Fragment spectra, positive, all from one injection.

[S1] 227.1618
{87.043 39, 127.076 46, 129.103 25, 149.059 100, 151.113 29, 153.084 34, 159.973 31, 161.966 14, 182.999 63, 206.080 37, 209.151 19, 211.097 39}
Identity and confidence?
Neutral losses: H2O to 209.151. Fragments with one fitting formula: 87.043 C4H7O2+. Formula: undetermined. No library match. Observed at 132 s.

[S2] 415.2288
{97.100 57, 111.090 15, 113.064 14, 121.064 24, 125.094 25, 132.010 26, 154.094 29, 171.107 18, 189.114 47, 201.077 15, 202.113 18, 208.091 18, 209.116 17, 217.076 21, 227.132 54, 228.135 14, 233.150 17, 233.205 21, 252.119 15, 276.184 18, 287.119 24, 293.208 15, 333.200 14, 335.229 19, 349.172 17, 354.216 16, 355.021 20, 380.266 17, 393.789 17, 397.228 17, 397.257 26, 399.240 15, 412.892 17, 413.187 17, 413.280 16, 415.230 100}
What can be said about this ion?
Fragments with one fitting formula: 97.100 C7H13+. Formula: undetermined. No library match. Observed at 264 s.

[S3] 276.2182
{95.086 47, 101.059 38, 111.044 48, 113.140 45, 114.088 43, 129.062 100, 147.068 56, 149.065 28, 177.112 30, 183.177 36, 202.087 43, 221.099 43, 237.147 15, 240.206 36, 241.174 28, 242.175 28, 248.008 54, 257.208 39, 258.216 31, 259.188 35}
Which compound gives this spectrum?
Ion formula probably C14H30NO4+. A better scan would help confirm this. Some main peaks are unassigned, so the spectrum may be mixed. Observed at 347 s.

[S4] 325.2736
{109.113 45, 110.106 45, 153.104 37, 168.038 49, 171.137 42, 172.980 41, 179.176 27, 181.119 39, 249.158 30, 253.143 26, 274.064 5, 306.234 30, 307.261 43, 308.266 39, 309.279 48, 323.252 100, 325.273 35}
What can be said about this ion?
Ion formula probably C20H37O3+. Some main peaks are unassigned, so the spectrum may be mixed. Observed at 430 s.

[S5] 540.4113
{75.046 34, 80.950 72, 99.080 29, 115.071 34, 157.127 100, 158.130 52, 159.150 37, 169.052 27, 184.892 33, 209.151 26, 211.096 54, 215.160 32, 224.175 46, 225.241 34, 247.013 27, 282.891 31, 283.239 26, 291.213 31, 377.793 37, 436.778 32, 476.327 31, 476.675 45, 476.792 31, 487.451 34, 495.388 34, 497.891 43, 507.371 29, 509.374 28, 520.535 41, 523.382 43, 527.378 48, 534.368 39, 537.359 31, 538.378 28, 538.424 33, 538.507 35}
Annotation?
Neutral losses: NH3 to 523.382, CH3NO to 495.388. Formula: undetermined. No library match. Observed at 494 s.

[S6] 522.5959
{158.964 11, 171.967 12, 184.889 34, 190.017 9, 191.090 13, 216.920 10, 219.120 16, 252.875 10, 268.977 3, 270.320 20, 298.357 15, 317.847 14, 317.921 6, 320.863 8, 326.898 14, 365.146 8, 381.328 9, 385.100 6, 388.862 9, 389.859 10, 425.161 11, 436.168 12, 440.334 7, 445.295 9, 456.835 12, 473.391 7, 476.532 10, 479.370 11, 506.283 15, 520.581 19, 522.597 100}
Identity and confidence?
Ion formula probably C36H76N+. This spectrum alone may not be enough to confirm it. Some main peaks are unassigned, so the spectrum may be mixed. Observed at 595 s.

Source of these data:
Sample origin: Homo sapiens
MS platform: maXis
Treatment: common beauty products applied
Method: C18 positive ESI, maXis Q-TOF
Material: skin swab, Foot
Clinical group: healthy
Time: week 5.5
Study: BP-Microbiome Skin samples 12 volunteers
